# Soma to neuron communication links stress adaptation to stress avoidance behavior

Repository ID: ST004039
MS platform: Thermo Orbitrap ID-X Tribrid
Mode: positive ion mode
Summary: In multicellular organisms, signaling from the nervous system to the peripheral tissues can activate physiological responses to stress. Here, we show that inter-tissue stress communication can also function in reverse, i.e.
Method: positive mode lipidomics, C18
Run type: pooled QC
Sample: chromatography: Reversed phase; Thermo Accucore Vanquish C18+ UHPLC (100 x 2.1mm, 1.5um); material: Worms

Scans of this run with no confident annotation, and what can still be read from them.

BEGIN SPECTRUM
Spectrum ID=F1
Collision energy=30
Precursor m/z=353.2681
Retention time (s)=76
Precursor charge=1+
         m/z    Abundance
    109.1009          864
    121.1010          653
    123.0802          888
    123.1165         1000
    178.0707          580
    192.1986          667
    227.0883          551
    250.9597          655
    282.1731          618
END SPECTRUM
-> Ion formula C21H37O4+; adduct and structure open. This scan alone may not settle the call.
Fragment ions: 109.1009 C8H13+; 121.1010 C9H13+; 123.0802 C8H11O+; 123.1165 C9H15+
Candidates for C21H36O4 [M+H]+, with the chance of each: Montanol, CC(=CC(=O)C(C)CCCC1(C)OCC(=CCO)CCC1O)C(C)C 0.25; C=C(CC(=O)C(C)CCCC1(C)OCC(=CCO)CCC1O)C(C)C 0.12; C=C(CC(=O)C(C)CCCC1(C)OC1CCC(=CCO)CO)C(C)C 0.07; CC(C)=C(C)CC(=O)C(C)CCCC1(C)OC1CCC(=CCO)CO 0.06; other 0.50

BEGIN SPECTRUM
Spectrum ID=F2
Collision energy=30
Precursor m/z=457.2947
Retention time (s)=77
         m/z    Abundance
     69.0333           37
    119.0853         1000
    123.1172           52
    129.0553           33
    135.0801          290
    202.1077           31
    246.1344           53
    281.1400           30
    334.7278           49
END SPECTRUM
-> By mass alone: 135.0801 C9H11O+, 119.0853 C9H11+. Formula: undetermined. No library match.

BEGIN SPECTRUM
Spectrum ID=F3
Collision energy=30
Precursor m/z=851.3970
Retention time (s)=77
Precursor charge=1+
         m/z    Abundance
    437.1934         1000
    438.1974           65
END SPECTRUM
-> Ion formula probably C48H60NaO12+.
Fragment ions: 437.1934 C24H30NaO6+

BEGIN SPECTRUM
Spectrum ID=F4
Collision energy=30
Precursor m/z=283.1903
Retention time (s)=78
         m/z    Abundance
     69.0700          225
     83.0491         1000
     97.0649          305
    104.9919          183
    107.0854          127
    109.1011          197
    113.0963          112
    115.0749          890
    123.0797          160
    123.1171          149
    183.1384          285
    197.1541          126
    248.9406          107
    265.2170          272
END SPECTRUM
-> C16H27O4+; most likely C16H26O4 as [M+H]+. No structure assigned.
Fragment ions: 69.0700 C5H9+; 83.0491 C5H7O+; 97.0649 C6H9O+; 107.0854 C8H11+; 109.1011 C8H13+; 113.0963 C7H13O+; 115.0749 C6H11O2+; 123.0797 C8H11O+; 123.1171 C9H15+; 183.1384 C11H19O2+; 197.1541 C12H21O2+ (loss of C4H6O2)

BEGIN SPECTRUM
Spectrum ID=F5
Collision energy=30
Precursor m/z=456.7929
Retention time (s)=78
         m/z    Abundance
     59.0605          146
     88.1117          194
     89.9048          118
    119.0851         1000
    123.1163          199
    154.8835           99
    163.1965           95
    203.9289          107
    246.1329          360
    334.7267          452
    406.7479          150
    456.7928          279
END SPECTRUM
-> By mass alone: 123.1163 C9H15+, 119.0851 C9H11+, 88.1117 C5H14N+, 59.0605 C2H7N2+. Formula: undetermined. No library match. The spectrum may be mixed.

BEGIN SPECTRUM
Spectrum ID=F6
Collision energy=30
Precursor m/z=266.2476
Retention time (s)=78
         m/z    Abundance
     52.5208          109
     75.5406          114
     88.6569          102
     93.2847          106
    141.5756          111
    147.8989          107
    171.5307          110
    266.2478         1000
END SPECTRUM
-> Ion formula probably C17H32NO+. This scan alone may not settle the call.

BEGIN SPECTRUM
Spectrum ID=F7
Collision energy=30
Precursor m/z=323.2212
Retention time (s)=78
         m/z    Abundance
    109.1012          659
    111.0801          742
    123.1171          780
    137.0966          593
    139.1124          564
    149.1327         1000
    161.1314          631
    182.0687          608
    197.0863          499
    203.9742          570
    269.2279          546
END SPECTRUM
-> Ion formula C19H31O4+; adduct and structure open. This scan alone may not settle the call. The spectrum may be mixed.
Fragment ions: 109.1012 C8H13+; 111.0801 C7H11O+; 123.1171 C9H15+; 137.0966 C9H13O+; 139.1124 C9H15O+; 149.1327 C11H17+; 161.1314 C12H17+
Candidates, with the chance of each: COC(=O)C(=CC(C)CCC1=C(C)CCCC1(C)C)C(=O)OC as [M+H]+ 0.07; Octalactin B, CC(=CCC(O)C(C)C)C(=O)C(C)C1CCC(C)C(O)CC(=O)O1 as [M+H-H2O]+ 0.05; other 0.88

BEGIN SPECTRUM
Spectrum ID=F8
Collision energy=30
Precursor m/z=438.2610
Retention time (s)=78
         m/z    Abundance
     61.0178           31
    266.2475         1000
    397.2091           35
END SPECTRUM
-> Ion formula probably C22H41KNO5+. This ion alone may not settle the call. The spectrum may be mixed.
Fragment ions: 266.2475 C17H32NO+

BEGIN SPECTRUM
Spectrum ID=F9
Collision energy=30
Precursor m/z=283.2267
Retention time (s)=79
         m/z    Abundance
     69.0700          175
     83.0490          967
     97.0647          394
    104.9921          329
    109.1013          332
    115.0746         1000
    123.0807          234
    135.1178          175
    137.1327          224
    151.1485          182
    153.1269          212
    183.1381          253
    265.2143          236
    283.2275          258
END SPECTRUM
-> Ion formula probably C17H31O3+. The spectrum may be mixed.
Fragment ions: 69.0700 C5H9+; 83.0490 C5H7O+; 97.0647 C6H9O+; 109.1013 C8H13+; 115.0746 C6H11O2+; 123.0807 C8H11O+; 137.1327 C10H17+; 151.1485 C11H19+; 153.1269 C10H17O+; 183.1381 C11H19O2+; 283.2275 precursor

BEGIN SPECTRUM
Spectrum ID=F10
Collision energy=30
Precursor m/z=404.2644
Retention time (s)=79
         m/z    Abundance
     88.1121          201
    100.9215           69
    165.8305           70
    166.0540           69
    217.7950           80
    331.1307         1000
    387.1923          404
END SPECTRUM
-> Ion formula probably C20H38NO7+. This scan alone may not settle the call. Much of the strong signal is not assigned to this ion. The spectrum may be mixed.

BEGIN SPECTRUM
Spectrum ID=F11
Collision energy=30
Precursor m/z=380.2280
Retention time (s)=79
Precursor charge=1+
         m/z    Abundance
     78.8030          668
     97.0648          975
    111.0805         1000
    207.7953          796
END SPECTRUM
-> Ion formula probably C17H34NO8+. This ion alone may not settle the call.
Fragment ions: 97.0648 C6H9O+; 111.0805 C7H11O+

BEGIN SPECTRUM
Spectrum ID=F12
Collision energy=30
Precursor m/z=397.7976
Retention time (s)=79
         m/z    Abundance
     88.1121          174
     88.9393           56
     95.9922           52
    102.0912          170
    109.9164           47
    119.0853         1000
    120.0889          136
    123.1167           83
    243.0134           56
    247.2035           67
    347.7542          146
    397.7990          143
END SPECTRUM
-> By mass alone: 123.1167 C9H15+, 119.0853 C9H11+, 102.0912 C5H12NO+, 88.1121 C5H14N+. Formula: undetermined. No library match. The spectrum may be mixed.

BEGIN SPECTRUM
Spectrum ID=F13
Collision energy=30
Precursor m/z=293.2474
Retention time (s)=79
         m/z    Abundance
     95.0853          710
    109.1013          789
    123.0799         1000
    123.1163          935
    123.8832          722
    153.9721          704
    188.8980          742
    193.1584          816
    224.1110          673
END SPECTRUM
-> Ion formula probably C19H33O2+. The spectrum may be mixed.
Fragment ions: 95.0853 C7H11+; 109.1013 C8H13+; 123.0799 C8H11O+; 123.1163 C9H15+; 193.1584 C13H21O+

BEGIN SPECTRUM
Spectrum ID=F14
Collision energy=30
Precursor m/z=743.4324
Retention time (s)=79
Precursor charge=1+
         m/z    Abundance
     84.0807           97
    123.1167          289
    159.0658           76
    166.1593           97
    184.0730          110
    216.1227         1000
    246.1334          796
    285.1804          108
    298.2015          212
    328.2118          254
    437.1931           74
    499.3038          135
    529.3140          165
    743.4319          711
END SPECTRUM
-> By mass alone: 159.0658 C8H7N4+, 123.1167 C9H15+, 84.0807 C5H10N+. Formula: undetermined. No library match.

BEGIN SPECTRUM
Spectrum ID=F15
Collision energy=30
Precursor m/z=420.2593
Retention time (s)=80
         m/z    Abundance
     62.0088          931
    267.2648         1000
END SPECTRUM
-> Ion formula probably C20H38NO8+. This scan alone may not settle the call. Much of the strong signal is not assigned to this ion.

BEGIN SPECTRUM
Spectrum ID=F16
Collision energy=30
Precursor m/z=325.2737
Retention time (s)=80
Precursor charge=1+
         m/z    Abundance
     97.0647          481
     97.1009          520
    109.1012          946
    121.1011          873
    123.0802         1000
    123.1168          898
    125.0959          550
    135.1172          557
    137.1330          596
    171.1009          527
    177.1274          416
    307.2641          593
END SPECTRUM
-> Tentatively the lipid FA 20:2;O (C20H36O3, [M+H]+). The spectrum may be mixed.
Fragment ions: 97.0647 C6H9O+; 97.1009 C7H13+; 109.1012 C8H13+; 121.1011 C9H13+; 123.0802 C8H11O+; 123.1168 C9H15+; 125.0959 C8H13O+; 135.1172 C10H15+; 137.1330 C10H17+; 171.1009 C9H15O3+; 177.1274 C12H17O+

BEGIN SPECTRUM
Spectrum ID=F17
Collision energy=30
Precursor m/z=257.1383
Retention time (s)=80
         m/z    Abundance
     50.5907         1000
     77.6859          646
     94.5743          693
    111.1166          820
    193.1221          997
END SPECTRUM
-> Ion formula C13H21O5+; adduct and structure open. This ion alone may not settle the call. The spectrum may be mixed.

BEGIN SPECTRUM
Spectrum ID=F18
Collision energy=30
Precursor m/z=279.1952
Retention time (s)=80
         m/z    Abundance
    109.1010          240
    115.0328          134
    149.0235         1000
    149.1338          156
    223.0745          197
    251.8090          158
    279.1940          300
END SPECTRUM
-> Ion formula probably C17H27O3+. The spectrum may be mixed.

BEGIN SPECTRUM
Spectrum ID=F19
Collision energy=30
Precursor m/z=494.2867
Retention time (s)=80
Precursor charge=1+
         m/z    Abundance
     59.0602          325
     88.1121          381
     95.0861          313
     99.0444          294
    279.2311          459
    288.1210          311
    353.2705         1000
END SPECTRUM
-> Ion formula probably C23H45NO8P+. This scan alone may not settle the call. The spectrum may be mixed.
Fragment ions: 88.1121 C5H14N+; 95.0861 C7H11+; 99.0444 C5H7O2+; 279.2311 C18H31O2+; 288.1210 C9H23NO7P+

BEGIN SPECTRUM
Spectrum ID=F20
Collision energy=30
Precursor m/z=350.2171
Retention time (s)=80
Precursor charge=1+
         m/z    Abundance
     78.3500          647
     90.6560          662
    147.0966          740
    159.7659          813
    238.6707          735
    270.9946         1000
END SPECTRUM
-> Ion formula probably C16H32NO7+. This scan alone may not settle the call. Much of the strong signal is not assigned to this ion.

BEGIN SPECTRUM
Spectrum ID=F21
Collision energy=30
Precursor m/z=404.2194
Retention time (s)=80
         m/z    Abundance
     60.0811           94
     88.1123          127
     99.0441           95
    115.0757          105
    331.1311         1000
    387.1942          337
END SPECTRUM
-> By mass alone: 99.0441 C5H7O2+, 88.1123 C5H14N+, 60.0811 C3H10N+. Formula: undetermined. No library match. The spectrum may be mixed.

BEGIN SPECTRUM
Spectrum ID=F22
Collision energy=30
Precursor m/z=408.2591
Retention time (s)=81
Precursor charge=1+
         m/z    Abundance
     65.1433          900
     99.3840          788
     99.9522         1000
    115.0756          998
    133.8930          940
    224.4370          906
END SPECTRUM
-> Ion formula probably C19H38NO8+. This scan alone may not settle the call. Much of the strong signal is not assigned to this ion. The spectrum may be mixed.

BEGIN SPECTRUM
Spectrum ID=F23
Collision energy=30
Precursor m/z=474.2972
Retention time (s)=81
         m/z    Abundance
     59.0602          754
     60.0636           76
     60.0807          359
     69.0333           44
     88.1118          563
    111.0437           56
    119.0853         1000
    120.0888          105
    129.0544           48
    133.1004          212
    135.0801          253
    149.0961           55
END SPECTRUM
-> By mass alone: 149.0961 C10H13O+, 135.0801 C9H11O+, 119.0853 C9H11+, 111.0437 C6H7O2+, 88.1118 C5H14N+, 60.0807 C3H10N+, 59.0602 C2H7N2+. Formula: undetermined. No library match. The spectrum may be mixed.

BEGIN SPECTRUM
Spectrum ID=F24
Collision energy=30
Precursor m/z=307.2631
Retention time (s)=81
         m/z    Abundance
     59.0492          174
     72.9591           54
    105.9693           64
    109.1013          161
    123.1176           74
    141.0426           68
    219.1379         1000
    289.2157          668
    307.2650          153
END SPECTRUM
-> Ion formula C20H35O2+; adduct and structure open. This scan alone may not settle the call. Much of the strong signal is not assigned to this ion. The spectrum may be mixed.

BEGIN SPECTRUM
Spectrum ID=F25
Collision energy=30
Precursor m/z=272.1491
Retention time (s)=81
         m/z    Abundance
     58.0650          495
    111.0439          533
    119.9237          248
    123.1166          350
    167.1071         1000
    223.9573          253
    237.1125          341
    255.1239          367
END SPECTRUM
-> Ion formula probably C13H22NO5+. The spectrum may be mixed.
Fragment ions: 111.0439 C6H7O2+; 123.1166 C9H15+; 167.1071 C10H15O2+; 237.1125 C13H17O4+ (loss of H2O + NH3)

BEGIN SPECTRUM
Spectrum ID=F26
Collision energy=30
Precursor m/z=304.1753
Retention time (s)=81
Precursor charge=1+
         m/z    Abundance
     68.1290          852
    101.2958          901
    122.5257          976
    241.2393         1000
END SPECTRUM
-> Ion formula probably C14H26NO6+. This scan alone may not settle the call. Much of the strong signal is not assigned to this ion.

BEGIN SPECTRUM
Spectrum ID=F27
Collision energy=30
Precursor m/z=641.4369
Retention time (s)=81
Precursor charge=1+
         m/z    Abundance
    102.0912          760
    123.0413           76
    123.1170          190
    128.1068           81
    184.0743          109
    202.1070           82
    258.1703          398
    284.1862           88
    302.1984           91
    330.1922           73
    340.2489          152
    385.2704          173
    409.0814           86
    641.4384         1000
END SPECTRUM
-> By mass alone: 128.1068 C7H14NO+, 123.1170 C9H15+, 102.0912 C5H12NO+. Formula: undetermined. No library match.

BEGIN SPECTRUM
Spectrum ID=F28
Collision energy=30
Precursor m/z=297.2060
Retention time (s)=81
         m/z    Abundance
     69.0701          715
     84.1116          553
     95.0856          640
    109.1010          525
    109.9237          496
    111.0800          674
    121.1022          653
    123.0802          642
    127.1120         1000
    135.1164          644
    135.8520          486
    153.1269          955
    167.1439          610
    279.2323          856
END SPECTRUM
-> Ion formula probably C17H29O4+. This scan alone may not settle the call. The spectrum may be mixed.
Fragment ions: 69.0701 C5H9+; 95.0856 C7H11+; 109.1010 C8H13+; 111.0800 C7H11O+; 123.0802 C8H11O+; 127.1120 C8H15O+; 135.1164 C10H15+; 153.1269 C10H17O+
Candidates for C17H28O4 [M+H]+, with the chance of each: 10-Deoxymethynolide, CCC1OC(=O)C(C)C(O)C(C)CC(C)C(=O)C=CC1C 0.06; CCC(C)C(=O)OCC(C)=CCCC(C)=CCOC(C)=O 0.03; CCOC(=O)C(C)C(=O)CC(O)CC1CC=C(C)C1(C)C 0.03; other 0.88

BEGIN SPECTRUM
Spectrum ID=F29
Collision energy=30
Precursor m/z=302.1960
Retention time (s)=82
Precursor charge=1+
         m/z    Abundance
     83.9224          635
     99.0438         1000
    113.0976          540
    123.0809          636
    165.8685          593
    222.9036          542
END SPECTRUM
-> Ion formula probably C15H28NO5+. Much of the strong signal is not assigned to this ion.
